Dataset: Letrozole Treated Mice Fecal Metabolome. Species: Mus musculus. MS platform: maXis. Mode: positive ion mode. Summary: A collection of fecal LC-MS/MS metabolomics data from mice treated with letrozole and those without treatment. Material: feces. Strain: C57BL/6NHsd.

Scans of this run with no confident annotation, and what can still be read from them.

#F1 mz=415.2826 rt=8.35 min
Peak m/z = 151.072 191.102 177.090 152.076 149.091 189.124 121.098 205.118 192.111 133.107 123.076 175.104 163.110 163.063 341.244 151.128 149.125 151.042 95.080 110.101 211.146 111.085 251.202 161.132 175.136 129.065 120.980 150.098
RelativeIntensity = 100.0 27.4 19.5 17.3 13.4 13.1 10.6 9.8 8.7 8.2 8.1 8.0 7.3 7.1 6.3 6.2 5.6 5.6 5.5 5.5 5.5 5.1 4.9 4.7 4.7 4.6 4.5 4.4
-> Tentative composition C26H39O4+. A better scan would help confirm this. Some main peaks are unassigned, so the spectrum may be mixed.

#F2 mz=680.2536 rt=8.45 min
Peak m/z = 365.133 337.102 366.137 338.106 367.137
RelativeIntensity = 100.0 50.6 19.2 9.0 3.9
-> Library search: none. Ranked ion formulas (unconfirmed): C32H42NO15+, score 0.29.

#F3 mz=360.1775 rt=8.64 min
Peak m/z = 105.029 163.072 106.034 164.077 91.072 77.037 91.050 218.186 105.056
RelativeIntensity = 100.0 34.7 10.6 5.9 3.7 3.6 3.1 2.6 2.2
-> Tentative composition C20H26NO5+. A better scan would help confirm this. Some main peaks are unassigned, so the spectrum may be mixed.

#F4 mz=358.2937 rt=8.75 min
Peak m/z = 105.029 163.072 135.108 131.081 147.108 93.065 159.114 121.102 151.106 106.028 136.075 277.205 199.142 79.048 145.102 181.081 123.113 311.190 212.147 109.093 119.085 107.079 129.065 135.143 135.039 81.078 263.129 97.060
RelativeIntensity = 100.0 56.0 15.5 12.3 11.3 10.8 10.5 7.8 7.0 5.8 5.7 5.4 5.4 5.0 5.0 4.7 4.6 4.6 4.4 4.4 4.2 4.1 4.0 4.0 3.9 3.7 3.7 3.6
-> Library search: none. No confident formula. By mass alone: 151.106 C5H15N2O3+, 136.075 C8H10NO+.

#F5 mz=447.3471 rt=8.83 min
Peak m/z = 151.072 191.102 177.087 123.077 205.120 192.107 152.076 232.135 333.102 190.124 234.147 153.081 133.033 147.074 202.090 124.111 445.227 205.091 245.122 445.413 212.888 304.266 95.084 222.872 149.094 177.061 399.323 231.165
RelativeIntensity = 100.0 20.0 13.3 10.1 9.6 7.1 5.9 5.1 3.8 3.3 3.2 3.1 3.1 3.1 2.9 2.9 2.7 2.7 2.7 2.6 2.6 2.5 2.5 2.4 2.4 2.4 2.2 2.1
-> The ion is C28H47O4+. A better scan would help confirm this. Some main peaks are unassigned, so the spectrum may be mixed.

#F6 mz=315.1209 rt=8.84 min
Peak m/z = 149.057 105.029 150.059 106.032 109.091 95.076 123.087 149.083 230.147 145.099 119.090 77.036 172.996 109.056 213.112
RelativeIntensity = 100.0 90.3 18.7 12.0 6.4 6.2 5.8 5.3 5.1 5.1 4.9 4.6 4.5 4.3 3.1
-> Tentative composition C18H19O5+. This spectrum alone may not be enough to confirm it. Some main peaks are unassigned, so the spectrum may be mixed.

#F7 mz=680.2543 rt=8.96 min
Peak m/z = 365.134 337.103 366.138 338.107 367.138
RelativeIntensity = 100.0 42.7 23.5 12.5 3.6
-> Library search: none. Ranked ion formulas (unconfirmed): C32H42NO15+, score 0.26.

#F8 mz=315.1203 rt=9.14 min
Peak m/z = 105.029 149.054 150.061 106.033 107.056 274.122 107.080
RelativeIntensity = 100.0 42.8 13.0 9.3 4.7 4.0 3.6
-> The ion is C18H19O5+. A better scan would help confirm this. Some main peaks are unassigned, so the spectrum may be mixed.

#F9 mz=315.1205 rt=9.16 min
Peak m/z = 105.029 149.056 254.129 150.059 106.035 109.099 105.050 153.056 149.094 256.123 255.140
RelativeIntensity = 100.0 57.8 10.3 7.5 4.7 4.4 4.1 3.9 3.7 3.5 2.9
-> The ion is C18H19O5+. A better scan would help confirm this. Some main peaks are unassigned, so the spectrum may be mixed.

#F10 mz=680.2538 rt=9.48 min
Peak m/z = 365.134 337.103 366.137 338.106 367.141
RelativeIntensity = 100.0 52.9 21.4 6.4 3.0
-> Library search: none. Ranked ion formulas (unconfirmed): C32H42NO15+, score 0.32.

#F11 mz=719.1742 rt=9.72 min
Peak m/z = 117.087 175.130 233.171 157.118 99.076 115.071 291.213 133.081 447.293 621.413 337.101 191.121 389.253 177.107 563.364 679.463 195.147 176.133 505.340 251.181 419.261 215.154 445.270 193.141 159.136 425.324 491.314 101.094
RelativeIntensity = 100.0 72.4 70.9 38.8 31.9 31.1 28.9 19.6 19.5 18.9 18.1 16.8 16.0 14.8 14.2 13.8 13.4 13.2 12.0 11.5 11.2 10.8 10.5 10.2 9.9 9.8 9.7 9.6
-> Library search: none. No confident formula.

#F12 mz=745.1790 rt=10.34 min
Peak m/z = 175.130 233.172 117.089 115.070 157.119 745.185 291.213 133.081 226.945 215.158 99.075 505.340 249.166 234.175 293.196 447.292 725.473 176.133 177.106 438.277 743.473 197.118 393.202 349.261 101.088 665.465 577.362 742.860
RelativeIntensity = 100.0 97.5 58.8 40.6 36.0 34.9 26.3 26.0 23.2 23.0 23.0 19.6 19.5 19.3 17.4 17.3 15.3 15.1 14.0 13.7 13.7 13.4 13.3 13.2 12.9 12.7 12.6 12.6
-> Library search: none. No confident formula.

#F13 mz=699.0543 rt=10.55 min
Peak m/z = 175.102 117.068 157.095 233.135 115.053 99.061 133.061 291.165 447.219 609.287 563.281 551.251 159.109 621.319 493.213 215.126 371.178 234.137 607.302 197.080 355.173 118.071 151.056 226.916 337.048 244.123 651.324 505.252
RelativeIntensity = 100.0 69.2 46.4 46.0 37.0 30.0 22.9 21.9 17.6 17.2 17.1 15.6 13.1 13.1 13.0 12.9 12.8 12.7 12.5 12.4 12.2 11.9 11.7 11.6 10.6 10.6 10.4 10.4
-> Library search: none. No confident formula. By mass alone: 117.068 C9H9+, 115.053 C9H7+.

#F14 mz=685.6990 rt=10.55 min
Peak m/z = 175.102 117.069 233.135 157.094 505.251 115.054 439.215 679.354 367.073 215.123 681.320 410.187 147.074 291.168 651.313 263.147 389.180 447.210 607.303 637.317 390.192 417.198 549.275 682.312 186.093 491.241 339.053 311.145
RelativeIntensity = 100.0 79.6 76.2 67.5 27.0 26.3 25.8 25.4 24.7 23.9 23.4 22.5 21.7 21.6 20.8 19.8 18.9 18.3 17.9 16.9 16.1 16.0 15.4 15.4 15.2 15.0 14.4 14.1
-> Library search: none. No confident formula. By mass alone: 147.074 C5H11N2O3+, 117.069 C9H9+.

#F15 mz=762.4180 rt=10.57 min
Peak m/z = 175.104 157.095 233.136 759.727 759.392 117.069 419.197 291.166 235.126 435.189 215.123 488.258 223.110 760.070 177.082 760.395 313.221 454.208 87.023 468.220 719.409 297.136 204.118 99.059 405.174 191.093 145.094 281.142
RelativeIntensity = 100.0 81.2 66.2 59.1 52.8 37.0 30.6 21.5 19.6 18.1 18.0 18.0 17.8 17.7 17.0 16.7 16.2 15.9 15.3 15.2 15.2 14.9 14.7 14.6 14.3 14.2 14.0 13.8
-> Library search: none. No confident formula. Precursor loses HNCO to 719.409. By mass alone: 117.069 C9H9+.

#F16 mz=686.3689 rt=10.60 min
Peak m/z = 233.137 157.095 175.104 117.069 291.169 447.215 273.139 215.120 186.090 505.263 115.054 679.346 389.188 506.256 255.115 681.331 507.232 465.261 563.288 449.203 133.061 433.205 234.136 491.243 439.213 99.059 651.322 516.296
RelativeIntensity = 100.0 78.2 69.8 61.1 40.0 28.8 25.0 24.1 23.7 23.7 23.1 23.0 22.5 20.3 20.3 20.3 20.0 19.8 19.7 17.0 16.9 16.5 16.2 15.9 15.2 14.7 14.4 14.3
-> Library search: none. No confident formula. By mass alone: 117.069 C9H9+, 115.054 C9H7+.

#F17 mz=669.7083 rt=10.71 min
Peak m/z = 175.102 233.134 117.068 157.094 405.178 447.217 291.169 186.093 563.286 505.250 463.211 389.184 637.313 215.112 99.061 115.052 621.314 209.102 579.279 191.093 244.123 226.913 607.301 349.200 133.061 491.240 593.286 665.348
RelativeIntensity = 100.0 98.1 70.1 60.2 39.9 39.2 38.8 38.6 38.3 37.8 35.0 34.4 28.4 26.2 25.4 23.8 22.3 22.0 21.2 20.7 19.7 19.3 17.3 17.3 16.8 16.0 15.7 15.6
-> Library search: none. No confident formula. By mass alone: 117.068 C9H9+, 115.052 C9H7+.

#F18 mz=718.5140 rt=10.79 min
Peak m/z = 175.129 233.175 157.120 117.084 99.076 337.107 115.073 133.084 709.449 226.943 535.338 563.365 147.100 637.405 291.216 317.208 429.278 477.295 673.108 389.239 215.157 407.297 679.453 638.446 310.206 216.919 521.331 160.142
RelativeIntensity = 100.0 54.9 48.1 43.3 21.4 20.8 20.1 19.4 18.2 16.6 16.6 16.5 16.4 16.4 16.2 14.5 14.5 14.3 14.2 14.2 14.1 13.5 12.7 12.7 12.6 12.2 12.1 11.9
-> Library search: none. No confident formula. By mass alone: 160.142 C7H18N3O+, 147.100 C7H15O3+.

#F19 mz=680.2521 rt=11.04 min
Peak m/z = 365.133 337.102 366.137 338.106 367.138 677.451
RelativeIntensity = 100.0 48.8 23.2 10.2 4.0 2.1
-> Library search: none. Ranked ion formulas (unconfirmed): C32H42NO15+, score 0.27.
